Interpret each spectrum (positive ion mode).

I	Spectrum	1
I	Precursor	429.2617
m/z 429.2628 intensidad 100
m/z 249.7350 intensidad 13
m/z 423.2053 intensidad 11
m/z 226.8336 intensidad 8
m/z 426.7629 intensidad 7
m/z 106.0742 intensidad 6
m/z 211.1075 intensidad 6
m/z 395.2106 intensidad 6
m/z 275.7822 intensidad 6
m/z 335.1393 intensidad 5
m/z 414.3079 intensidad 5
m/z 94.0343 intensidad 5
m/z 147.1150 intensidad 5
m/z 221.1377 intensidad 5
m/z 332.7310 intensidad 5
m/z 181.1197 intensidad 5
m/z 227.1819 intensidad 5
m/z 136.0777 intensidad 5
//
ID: Best ion formula, uncertain: C24H38NaO5+. This ion alone may not settle the call. RT 4.1 min.

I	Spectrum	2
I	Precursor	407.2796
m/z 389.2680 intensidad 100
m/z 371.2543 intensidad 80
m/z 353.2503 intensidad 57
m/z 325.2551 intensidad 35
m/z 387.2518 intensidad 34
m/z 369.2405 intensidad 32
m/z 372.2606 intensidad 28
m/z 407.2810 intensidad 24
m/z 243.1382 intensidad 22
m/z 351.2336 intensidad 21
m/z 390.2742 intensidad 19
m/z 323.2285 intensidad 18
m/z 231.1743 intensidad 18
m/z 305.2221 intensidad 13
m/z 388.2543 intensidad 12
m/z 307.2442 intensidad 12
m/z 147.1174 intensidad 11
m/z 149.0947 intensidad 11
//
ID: Composition C24H39O5+; not identified further. This scan alone may not settle the call. RT 4.1 min.

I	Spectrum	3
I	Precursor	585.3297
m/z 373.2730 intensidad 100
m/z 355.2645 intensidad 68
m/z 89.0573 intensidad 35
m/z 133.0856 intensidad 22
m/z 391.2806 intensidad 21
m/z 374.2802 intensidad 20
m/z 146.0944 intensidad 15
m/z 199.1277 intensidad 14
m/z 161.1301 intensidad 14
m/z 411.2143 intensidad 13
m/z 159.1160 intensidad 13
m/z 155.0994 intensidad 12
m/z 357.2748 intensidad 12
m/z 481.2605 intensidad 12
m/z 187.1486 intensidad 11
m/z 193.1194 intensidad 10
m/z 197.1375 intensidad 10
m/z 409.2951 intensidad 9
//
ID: Composition C30H49O11+; not identified further. This scan alone may not settle the call. RT 4.1 min.

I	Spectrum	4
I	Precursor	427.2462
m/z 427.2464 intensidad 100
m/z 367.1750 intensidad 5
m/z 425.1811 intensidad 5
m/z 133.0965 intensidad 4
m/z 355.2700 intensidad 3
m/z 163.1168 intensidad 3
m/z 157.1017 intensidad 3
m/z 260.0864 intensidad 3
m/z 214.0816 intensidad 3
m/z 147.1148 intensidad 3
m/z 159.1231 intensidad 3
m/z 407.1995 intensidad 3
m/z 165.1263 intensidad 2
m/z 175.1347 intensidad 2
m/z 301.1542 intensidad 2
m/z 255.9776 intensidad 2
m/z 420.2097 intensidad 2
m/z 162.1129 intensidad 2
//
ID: Best ion formula, uncertain: C24H36NaO5+. This scan alone may not settle the call. RT 4.1 min.

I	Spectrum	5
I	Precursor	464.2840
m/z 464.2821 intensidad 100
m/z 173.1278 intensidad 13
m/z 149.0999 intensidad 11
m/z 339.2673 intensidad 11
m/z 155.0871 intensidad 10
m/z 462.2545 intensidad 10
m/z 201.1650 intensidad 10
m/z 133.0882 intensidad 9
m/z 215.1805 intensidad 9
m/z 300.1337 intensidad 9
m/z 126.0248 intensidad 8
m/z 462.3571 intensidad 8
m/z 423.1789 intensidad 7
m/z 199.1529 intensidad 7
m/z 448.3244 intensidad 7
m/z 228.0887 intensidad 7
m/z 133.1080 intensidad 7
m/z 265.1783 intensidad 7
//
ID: Best ion formula, uncertain: C26H42NO4S+. This scan alone may not settle the call. RT 4.1 min.

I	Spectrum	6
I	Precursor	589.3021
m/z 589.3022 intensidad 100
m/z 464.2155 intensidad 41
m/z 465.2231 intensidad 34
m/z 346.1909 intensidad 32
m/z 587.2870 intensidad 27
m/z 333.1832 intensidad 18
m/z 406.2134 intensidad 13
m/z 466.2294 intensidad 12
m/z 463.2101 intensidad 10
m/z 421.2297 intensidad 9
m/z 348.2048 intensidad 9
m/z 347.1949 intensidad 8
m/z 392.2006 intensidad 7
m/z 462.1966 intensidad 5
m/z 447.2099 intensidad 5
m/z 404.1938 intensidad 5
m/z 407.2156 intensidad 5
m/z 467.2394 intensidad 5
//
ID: Ion C33H41N4O6+, likely [M+H]+ of C33H40N4O6; structure open. RT 4.2 min.

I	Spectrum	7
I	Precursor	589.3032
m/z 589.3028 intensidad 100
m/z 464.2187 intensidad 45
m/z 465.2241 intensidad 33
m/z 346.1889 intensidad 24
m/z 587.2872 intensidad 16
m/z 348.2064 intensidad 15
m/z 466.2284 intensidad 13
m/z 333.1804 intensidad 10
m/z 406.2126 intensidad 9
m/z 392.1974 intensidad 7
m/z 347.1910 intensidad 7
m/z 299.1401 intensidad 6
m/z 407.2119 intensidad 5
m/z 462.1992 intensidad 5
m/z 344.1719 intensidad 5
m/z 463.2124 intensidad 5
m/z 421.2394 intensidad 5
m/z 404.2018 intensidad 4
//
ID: Ion C33H41N4O6+, likely [M+H]+ of C33H40N4O6; structure open. Class: Tetrapyrroles and derivatives. Confidence 0.81. RT 4.2 min.
Possible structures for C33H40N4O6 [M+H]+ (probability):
0.10 CC=C1C(=CC2=NC(=Cc3[nH]c(CC4NC(=O)C(CC)=C4C)c(C)c3CCC(=O)O)C(CCC(=O)O)=C2C)NC(=O)C1C (in silico)
0.90 none of these
Assigned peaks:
299.1401 C17H19N2O3+
333.1804 C18H25N2O4+
344.1719 C19H24N2O4+•
346.1889 C19H26N2O4+•
348.2064 C22H26N3O+
392.1974 C23H26N3O3+
406.2126 C24H28N3O3+
407.2119 C28H27N2O+
421.2394 C28H29N4+
463.2124 C28H31O6+
464.2187 C26H30N3O5+
465.2241 C26H31N3O5+•
589.3028 precursor

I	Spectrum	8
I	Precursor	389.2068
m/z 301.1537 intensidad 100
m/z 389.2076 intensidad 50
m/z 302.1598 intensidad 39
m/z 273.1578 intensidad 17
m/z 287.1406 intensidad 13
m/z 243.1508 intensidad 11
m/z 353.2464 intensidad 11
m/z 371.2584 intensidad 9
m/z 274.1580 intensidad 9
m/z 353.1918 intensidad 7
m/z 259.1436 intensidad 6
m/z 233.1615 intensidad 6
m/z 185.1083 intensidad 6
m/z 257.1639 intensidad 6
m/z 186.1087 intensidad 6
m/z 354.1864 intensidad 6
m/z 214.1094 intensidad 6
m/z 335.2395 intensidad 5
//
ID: Best ion formula, uncertain: C21H29N2O5+. Confidence 0.57. RT 4.2 min.
Assigned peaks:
257.1639 C16H21N2O+
259.1436 C15H19N2O2+
274.1580 C20H20N+
301.1537 C17H21N2O3+ (C4H8O2 lost)
389.2076 precursor

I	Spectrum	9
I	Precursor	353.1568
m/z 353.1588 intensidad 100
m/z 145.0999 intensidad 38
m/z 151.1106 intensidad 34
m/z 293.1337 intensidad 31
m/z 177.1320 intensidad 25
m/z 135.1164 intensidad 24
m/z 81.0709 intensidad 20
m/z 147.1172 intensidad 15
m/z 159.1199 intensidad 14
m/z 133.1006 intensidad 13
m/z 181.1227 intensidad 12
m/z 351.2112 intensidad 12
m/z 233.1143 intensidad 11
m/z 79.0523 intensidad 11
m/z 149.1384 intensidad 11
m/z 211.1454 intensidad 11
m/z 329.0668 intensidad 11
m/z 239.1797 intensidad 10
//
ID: Composition C16H26NaO7+; not identified further. This scan alone may not settle the call. RT 4.2 min.

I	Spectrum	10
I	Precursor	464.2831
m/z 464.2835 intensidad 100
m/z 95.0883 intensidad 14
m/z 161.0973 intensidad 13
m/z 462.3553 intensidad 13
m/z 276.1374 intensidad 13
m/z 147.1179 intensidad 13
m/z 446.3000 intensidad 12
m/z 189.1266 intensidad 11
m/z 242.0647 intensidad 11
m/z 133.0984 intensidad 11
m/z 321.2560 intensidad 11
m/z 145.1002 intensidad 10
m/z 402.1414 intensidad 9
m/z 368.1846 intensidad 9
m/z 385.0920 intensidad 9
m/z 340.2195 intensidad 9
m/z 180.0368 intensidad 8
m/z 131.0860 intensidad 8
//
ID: Best ion formula, uncertain: C26H42NO4S+. This scan alone may not settle the call. RT 4.2 min.

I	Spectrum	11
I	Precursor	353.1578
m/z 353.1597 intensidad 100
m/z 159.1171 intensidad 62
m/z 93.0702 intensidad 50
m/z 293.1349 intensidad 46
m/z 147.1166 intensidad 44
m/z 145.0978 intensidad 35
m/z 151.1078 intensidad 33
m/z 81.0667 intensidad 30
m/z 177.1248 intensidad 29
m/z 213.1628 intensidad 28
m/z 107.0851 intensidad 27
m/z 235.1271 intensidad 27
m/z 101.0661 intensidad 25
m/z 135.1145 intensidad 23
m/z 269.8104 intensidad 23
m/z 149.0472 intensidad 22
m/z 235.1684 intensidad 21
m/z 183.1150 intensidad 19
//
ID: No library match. No formula scored well. Mass differences fit C6H8O6 to 177.1248. Low-mass fragments fit 159.1171 C12H15+, 151.1078 C5H15N2O3+, 147.1166 C11H15+, 107.0851 C8H11+, 93.0702 C7H9+. RT 4.2 min.

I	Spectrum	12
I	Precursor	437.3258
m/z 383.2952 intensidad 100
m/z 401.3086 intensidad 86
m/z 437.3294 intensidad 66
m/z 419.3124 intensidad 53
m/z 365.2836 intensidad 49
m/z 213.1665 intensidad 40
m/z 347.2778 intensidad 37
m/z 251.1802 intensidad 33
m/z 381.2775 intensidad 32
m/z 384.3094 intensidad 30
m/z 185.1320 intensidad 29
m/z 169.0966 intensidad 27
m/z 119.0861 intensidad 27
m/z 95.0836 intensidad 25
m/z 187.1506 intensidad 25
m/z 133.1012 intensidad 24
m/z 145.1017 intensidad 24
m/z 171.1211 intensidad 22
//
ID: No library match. No formula scored well. Mass differences fit 3 H2O to 383.2952. Low-mass fragments fit 145.1017 C11H13+, 133.1012 C10H13+, 119.0861 C9H11+. RT 4.2 min.

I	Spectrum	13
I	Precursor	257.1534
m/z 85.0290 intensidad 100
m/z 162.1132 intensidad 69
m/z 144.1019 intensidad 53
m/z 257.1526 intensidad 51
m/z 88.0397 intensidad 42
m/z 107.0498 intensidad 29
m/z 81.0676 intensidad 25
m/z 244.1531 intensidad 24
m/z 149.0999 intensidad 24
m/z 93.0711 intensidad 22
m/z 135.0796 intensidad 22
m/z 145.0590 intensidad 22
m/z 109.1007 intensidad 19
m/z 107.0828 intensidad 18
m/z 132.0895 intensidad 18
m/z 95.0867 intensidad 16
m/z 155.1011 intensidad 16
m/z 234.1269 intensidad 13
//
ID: [M+H]+ of C17H20O2; best candidate, uncertain: Bisphenol C, Cc1cc(C(C)(C)c2ccc(O)c(C)c2)ccc1O. Much of the strong signal is not assigned to this ion. RT 4.3 min.

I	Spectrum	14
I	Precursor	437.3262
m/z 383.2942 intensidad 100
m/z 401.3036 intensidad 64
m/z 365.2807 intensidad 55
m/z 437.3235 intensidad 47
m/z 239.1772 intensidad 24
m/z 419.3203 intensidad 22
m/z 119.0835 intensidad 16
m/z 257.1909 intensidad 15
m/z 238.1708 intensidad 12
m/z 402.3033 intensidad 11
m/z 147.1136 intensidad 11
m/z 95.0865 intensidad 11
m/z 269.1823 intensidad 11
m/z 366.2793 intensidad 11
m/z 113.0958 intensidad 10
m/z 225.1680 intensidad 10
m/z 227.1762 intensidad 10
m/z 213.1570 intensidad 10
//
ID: Ion C26H45O5+, likely [M+H]+ of C26H44O5; structure open. RT 4.3 min.

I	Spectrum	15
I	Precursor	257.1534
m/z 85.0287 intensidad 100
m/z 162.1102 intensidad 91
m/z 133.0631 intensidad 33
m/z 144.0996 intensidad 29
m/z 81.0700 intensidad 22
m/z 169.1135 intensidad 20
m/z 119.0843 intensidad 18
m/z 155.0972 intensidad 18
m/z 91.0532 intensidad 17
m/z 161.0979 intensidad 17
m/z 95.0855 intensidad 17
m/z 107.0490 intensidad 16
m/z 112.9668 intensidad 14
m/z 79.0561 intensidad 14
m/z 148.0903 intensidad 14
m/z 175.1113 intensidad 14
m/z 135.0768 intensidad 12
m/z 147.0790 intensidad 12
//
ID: Best ion formula, uncertain: C17H21O2+. This scan alone may not settle the call. Much of the strong signal is not assigned to this ion. RT 4.3 min.

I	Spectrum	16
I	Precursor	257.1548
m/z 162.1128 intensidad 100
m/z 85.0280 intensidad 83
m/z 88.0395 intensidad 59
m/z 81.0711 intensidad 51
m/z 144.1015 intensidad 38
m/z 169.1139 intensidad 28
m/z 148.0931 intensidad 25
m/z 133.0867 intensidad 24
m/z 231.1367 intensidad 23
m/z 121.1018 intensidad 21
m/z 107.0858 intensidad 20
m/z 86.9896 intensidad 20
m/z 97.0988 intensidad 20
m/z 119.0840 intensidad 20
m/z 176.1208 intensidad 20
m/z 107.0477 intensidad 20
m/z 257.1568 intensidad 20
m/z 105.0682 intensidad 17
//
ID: Best ion formula, uncertain: C17H21O2+. This scan alone may not settle the call. Much of the strong signal is not assigned to this ion. RT 4.3 min.

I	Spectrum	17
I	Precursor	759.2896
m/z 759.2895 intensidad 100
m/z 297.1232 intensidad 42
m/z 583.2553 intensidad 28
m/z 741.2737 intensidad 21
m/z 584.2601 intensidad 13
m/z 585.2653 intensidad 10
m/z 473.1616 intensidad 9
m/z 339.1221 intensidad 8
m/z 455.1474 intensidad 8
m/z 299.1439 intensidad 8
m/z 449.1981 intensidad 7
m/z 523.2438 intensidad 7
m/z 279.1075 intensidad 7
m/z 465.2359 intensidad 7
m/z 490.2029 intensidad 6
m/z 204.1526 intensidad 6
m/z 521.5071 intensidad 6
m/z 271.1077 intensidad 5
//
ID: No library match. No formula scored well. Mass differences fit C6H8O6 to 583.2553. RT 4.3 min.

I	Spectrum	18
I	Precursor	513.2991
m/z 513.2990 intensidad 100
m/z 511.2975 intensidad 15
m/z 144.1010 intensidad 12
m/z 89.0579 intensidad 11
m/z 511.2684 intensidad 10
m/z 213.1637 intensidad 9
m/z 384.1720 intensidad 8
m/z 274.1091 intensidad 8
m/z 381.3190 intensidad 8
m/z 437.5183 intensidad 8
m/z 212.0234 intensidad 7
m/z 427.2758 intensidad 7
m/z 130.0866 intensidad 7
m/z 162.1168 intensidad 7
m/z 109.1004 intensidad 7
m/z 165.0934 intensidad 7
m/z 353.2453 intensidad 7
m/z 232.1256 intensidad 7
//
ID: Best ion formula, uncertain: C34H41O4+. This ion alone may not settle the call. RT 4.3 min.

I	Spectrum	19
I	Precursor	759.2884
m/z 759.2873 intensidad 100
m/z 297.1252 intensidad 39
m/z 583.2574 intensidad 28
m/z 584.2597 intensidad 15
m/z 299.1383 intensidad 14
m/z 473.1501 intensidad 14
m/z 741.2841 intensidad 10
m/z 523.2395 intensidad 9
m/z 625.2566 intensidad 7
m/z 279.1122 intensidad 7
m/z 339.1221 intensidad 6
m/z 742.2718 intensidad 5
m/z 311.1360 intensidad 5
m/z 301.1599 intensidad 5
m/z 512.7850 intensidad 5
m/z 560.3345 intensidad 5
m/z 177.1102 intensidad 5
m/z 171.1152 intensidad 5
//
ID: Ion C39H43N4O12+, likely [M+H]+ of C39H42N4O12; structure open. Class: Tetrapyrroles and derivatives. This scan alone may not settle the call. Confidence 0.81. RT 4.3 min.
Assigned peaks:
279.1122 C17H15N2O2+
297.1252 C20H15N3+•
299.1383 C17H19N2O3+
301.1599 C10H25N2O8+
339.1221 C20H19O5+
583.2574 C38H35N2O4+
584.2597 C30H38N3O9+
625.2566 C36H37N2O8+
759.2873 precursor

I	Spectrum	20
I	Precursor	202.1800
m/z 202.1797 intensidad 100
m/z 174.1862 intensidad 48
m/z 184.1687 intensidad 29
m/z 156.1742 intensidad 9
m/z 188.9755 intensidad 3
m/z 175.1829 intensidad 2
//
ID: Ion C11H24NO2+, likely [M+H]+ of C11H23NO2; structure open. This scan alone may not settle the call. Confidence 0.88. RT 4.3 min.
Assigned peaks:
156.1742 C10H22N+ (CH2O2 lost)
174.1862 C10H24NO+ (CO lost)
184.1687 C11H22NO+ (H2O lost)
202.1797 precursor

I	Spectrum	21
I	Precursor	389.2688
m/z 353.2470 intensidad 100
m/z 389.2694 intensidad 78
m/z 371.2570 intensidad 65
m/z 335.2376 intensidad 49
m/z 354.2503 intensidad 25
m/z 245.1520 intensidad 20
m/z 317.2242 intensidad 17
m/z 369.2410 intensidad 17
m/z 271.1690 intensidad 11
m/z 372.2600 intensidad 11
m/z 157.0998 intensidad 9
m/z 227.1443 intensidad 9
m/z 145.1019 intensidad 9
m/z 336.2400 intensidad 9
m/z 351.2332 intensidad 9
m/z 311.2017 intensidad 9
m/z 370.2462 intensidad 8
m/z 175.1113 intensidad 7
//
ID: Likely 7-Ketodeoxycholic acid, CC(CCC(=O)O)C1CCC2C3C(=O)CC4CC(O)CCC4(C)C3CC(O)C12C (C24H38O5, [M+H-H2O]+). Class: Steroids and steroid derivatives. Confidence 0.70. RT 4.3 min.
Possible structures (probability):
0.70 7-Ketodeoxycholic acid, CC(CCC(=O)O)C1CCC2C3C(=O)CC4CC(O)CCC4(C)C3CC(O)C12C as [M+H-H2O]+
0.04 CC(CCC(=O)O)C1CCC2C3=CCC4CC(O)CCC4(C)C3=CC(O)C21C as [M+H]+
0.26 none of these
Assigned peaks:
145.1019 C11H13+
175.1113 C12H15O+
271.1690 C18H23O2+
311.2017 C21H27O2+ (C3H10O2 lost)
335.2376 C24H31O+ (3 H2O lost)
353.2470 C24H33O2+ (2 H2O lost)
371.2570 C24H35O3+ (H2O lost)
389.2694 precursor

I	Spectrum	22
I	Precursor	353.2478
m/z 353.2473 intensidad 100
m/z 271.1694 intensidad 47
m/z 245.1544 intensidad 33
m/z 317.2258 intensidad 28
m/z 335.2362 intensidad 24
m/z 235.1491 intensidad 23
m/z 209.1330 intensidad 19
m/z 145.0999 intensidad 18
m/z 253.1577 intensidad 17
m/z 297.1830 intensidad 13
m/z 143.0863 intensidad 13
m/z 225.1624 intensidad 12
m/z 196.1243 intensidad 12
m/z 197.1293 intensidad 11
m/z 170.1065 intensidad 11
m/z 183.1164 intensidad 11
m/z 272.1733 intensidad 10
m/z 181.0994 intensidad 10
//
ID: Composition C24H33O2+; not identified further. May be an in-source fragment. RT 4.3 min.

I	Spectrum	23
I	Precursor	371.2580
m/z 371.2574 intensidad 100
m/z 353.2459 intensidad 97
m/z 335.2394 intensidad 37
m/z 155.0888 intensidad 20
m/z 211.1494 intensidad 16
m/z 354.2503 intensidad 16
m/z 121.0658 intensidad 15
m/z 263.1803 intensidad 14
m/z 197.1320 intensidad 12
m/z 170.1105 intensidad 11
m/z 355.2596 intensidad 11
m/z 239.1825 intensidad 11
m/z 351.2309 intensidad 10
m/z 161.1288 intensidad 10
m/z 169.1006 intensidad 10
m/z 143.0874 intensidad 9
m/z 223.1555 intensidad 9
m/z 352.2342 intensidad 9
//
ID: Composition C24H35O3+; not identified further. RT 4.3 min.

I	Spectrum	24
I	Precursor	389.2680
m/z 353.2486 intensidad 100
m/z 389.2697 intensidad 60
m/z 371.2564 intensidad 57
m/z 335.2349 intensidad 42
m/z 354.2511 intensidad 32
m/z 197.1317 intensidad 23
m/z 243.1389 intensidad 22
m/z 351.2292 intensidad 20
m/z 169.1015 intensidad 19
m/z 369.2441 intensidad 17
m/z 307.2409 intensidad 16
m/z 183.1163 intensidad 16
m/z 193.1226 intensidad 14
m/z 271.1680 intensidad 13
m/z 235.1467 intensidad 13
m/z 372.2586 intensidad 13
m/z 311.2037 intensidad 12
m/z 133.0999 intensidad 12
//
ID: [M+H-H2O]+ of C24H38O5; best candidate, uncertain: 7-Ketodeoxycholic acid, CC(CCC(=O)O)C1CCC2C3C(=O)CC4CC(O)CCC4(C)C3CC(O)C12C. Class: Steroids and steroid derivatives. Confidence 0.69. RT 4.4 min.
Possible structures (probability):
0.69 7-Ketodeoxycholic acid, CC(CCC(=O)O)C1CCC2C3C(=O)CC4CC(O)CCC4(C)C3CC(O)C12C as [M+H-H2O]+
0.04 CC(CCC(=O)O)C1CCC2C3=CCC4CC(O)CCC4(C)C3=CC(O)C21C as [M+H]+
0.27 none of these
Assigned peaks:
169.1015 C13H13+
183.1163 C14H15+
193.1226 C12H17O2+
197.1317 C15H17+
243.1389 C16H19O2+
271.1680 C18H23O2+
307.2409 C23H31+ (CH6O4 lost)
353.2486 C24H33O2+ (2 H2O lost)
371.2564 C24H35O3+ (H2O lost)
389.2697 precursor

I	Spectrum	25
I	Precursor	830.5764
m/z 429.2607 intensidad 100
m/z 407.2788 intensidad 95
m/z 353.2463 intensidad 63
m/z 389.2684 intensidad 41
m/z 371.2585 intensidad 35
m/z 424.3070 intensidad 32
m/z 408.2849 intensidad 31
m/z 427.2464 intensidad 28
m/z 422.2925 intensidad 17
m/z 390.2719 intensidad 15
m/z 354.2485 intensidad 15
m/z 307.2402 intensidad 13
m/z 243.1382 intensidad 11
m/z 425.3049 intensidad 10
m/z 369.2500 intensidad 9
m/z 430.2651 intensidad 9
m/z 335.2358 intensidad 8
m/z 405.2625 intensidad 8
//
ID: Best ion formula, uncertain: C48H80NO10+. This ion alone may not settle the call. Confidence 0.88. RT 4.4 min.
Assigned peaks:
243.1382 C16H19O2+
335.2358 C24H31O+
353.2463 C24H33O2+
371.2585 C24H35O3+
389.2684 C24H37O4+
405.2625 C24H37O5+
407.2788 C24H39O5+
424.3070 C24H42NO5+
425.3049 C28H41O3+
427.2464 C26H35O5+

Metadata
Species: Homo sapiens
MS platform: maXis impact HD
Material: stool (fecal swab)
Extract: 90% ethanol-water
Method: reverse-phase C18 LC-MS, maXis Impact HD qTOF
Dataset: American Gut Phase 1 - Metabolomics
Tags: human, stool, fecal, metabolome
Repository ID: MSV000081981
